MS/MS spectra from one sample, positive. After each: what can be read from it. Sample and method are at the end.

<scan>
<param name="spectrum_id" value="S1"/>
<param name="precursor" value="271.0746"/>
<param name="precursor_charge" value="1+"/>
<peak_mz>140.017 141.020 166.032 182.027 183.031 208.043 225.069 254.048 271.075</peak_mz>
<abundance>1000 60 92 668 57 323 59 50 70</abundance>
<ion>"C6H6NOS+" "" "C8H8NOS+" "C8H8NO2S+ (piece *Sc1cc(NC(C)=O)ccc1O)" "" "C10H10NO2S+" "C10H13N2O2S+" "C11H12NO4S+" "C11H15N2O4S+ precursor"</ion>
</scan>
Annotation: Likely 3-(Cystein-S-yl)paracetamol, CC(=O)Nc1ccc(O)c(SCC(N)C(=O)O)c1 (C11H14N2O4S, [M+H]+). RT = 31 s.
Possible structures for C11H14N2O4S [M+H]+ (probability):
- 3-(Cystein-S-yl)paracetamol, CC(=O)Nc1ccc(O)c(SCC(N)C(=O)O)c1 (0.76)
- not listed (0.24)

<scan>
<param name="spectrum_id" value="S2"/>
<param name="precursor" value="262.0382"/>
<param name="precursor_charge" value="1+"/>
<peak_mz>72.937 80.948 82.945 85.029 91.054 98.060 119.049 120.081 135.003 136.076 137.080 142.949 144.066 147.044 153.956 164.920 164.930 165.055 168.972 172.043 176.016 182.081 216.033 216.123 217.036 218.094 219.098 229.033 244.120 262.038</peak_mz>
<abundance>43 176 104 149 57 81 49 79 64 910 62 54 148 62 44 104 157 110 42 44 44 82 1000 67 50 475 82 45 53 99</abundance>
<ion>"" "" "" "C4H5O2+" "C7H7+" "C5H8NO+" "C8H7O+" "C8H10N+" "" "C8H10NO+" "" "" "C6H10NO3+" "" "" "" "" "C9H9O3+" "" "C7H10NO2S+" "" "C9H12NO3+" "C8H10NO4S+" "" "" "" "" "" "" "C9H12NO6S+ precursor"</ion>
</scan>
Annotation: [M+H]+ of C9H11NO6S; best candidate, uncertain: tyrosine O-sulfate, NC(Cc1ccc(OS(=O)(=O)O)cc1)C(=O)O. Likely class: Carboxylic acids and derivatives. RT = 29 s.
Possible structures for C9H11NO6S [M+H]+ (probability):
- tyrosine O-sulfate, NC(Cc1ccc(OS(=O)(=O)O)cc1)C(=O)O (0.65)
- N-sulfotyrosine, O=C(O)C(Cc1ccc(O)cc1)NS(=O)(=O)O (0.07)
- not listed (0.28)

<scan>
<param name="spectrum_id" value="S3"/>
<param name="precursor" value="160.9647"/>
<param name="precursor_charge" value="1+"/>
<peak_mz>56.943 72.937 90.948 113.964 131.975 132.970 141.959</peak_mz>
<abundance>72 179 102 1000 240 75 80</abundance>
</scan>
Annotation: Reads as inorganic or metal-containing ion. RT = 11 s

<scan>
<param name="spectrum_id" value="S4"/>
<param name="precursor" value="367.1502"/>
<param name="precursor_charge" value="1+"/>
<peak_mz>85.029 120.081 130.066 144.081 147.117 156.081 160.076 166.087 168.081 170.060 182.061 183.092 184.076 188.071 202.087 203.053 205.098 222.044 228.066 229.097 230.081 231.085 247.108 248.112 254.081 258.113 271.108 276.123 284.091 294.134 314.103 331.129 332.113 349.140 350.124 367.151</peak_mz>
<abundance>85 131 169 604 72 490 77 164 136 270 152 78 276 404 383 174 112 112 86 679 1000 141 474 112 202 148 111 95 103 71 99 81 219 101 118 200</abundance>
<ion>"C4H5O2+" "C8H10N+" "C9H8N+" "C10H10N+" "C11H15+" "C11H10N+" "C10H10NO+" "C9H12NO2+" "C12H10N+" "C11H8NO+" "C12H8NO+" "C12H11N2+" "C12H10NO+" "C11H10NO2+" "C12H12NO2+" "" "C11H13N2O2+" "" "" "C13H13N2O2+" "C13H12NO3+" "" "C13H15N2O3+" "" "C15H12NO3+" "C15H16NO3+" "C15H15N2O3+" "C15H18NO4+" "C16H14NO4+" "C15H20NO5+" "C17H16NO5+" "C17H19N2O5+" "C17H18NO6+" "C17H21N2O6+" "C17H20NO7+" "C17H23N2O7+ precursor"</ion>
</scan>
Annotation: Likely 1-beta-D-Glucopyranosyl-L-tryptophan, NC(Cc1cn(C2OC(CO)C(O)C(O)C2O)c2ccccc12)C(=O)O or a close isomer (C17H22N2O7, [M+H]+). RT = 29 s.
Possible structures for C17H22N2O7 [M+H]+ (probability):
- Tryptophan 2-C-mannoside, NC(Cc1c(C2OC(CO)C(O)C(O)C2O)[nH]c2ccccc12)C(=O)O (0.30)
- O=C(O)C1Cc2c([nH]c3ccccc23)C(C(O)C(O)C(O)C(O)CO)N1 (0.12)
- 1-beta-D-Glucopyranosyl-L-tryptophan, NC(Cc1cn(C2OC(CO)C(O)C(O)C2O)c2ccccc12)C(=O)O (0.10)
- not listed (0.48)

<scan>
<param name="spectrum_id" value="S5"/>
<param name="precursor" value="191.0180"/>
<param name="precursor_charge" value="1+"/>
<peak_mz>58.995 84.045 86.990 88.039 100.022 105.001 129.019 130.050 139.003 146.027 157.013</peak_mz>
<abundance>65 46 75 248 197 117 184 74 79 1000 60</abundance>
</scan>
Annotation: Best ion formula, uncertain: C5H4N4NaO3+. This ion alone may not settle the call. Some main peaks are unassigned, so the spectrum may be mixed. RT = 21 s

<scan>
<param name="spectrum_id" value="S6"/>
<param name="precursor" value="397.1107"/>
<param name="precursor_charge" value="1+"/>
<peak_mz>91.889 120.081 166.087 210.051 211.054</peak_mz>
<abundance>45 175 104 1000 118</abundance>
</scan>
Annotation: Low-mass fragments fit 166.087 C9H12NO2+, 120.081 C8H10N+. Often a marker: 120.081 (phenylalanine immonium); isomers are possible. Formula: undetermined. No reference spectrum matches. RT = 31 s

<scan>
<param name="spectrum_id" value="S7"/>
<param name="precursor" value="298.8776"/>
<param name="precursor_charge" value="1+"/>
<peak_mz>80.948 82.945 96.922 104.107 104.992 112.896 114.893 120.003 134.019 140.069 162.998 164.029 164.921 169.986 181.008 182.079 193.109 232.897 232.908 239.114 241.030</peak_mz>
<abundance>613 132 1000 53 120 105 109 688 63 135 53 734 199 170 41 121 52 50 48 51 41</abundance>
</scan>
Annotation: Reads as inorganic or metal-containing ion. RT = 14 s

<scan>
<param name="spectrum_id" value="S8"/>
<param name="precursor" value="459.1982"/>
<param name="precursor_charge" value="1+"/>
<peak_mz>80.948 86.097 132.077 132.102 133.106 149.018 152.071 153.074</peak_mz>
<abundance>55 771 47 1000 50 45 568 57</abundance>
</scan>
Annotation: Low-mass fragments fit 152.071 C8H10NO2+, 132.102 C6H14NO2+, 86.097 C5H12N+. Often a marker: 86.097 (leucine or isoleucine immonium); isomers are possible. Formula: undetermined. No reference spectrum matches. RT = 24 s

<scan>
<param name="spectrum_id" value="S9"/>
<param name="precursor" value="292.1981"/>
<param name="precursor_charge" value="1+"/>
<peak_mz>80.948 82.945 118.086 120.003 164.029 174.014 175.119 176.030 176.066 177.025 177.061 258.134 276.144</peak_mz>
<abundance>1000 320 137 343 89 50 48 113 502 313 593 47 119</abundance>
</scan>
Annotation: Best ion formula, uncertain: C11H26N5O4+. This ion alone may not settle the call. Some main peaks are unassigned, so the spectrum may be mixed. RT = 16 s

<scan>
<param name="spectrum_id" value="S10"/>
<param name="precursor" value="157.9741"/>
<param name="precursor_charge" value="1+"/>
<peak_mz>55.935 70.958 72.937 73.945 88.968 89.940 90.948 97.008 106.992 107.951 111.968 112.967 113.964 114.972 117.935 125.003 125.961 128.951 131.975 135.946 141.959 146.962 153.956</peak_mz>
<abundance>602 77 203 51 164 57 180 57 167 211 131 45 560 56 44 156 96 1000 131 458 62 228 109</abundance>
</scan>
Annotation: Reads as inorganic or metal-containing ion. RT = 12 s

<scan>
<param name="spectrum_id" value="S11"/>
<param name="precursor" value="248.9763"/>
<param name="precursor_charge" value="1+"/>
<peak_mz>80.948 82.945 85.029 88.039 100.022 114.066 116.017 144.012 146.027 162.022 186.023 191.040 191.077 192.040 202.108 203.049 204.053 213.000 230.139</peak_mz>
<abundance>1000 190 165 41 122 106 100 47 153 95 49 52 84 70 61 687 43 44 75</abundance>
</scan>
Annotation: Formula: undetermined. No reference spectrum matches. RT = 21 s

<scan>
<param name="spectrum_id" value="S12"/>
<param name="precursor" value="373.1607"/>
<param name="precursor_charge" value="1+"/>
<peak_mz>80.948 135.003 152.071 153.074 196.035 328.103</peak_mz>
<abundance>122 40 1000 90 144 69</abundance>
<ion>"" "C2H3N2O5+" "C8H10NO2+" "" "" "C14H18NO8+"</ion>
</scan>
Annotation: C16H25N2O8+; most likely C16H21NO8 as [M+NH4]+. No structure assigned. RT = 24 s.
Possible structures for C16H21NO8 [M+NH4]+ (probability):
- CCOC(=O)C1OC(Oc2ccc(NC(C)=O)cc2)C(O)C(O)C1O (in silico) (0.15)
- CC(=O)Nc1ccc(OC2OC(COC(C)=O)C(O)C(O)C2O)cc1 (0.07)
- not listed (0.78)

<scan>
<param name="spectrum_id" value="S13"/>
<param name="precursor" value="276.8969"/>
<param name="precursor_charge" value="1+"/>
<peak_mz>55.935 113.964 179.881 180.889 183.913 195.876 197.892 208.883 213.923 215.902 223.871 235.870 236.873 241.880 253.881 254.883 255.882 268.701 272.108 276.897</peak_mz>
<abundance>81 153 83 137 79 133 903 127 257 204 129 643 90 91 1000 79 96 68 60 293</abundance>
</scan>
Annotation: Reads as inorganic or metal-containing ion. RT = 5 s

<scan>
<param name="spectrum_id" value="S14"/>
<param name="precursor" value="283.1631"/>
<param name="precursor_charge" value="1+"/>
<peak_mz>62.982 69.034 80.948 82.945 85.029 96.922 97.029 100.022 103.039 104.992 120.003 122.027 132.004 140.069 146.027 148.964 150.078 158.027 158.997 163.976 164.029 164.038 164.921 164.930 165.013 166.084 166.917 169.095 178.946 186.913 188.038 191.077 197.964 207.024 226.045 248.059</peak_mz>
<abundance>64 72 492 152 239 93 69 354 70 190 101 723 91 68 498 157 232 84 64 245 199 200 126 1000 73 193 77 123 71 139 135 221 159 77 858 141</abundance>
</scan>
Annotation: Low-mass fragments fit 150.078 C6H8N5+, 103.039 C4H7O3+, 85.029 C4H5O2+, 69.034 C4H5O+. Formula: undetermined. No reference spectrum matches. RT = 17 s

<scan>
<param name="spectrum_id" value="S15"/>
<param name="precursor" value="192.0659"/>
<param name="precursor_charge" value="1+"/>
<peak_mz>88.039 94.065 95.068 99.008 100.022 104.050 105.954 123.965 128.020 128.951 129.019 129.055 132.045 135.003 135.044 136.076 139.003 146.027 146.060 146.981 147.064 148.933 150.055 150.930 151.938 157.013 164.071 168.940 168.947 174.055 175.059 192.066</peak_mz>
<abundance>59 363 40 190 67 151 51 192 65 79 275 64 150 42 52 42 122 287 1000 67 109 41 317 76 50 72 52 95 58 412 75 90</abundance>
<ion>"C3H6NO2+" "C6H8N+" "" "C4H3O3+" "" "C7H6N+" "" "" "" "" "" "" "C8H6NO+" "" "C8H7O2+" "C8H10NO+" "" "" "C9H8NO+" "" "" "" "C8H8NO2+" "" "" "" "C9H10NO2+" "" "" "C10H8NO2+" "" "C10H10NO3+ precursor"</ion>
</scan>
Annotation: C10H10NO3+; most likely C10H9NO3 as [M+H]+. No structure assigned. This scan alone may not settle the call. RT = 32 s

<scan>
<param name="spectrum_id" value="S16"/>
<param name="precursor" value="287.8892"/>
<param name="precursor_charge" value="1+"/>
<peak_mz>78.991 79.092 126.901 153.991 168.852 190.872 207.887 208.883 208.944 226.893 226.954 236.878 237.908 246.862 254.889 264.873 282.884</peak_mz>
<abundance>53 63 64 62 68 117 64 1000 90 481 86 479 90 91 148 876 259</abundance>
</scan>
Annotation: Reads as inorganic or metal-containing ion. RT = 5 s

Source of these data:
Sample origin: Homo sapiens
MS platform: Q Exactive
Study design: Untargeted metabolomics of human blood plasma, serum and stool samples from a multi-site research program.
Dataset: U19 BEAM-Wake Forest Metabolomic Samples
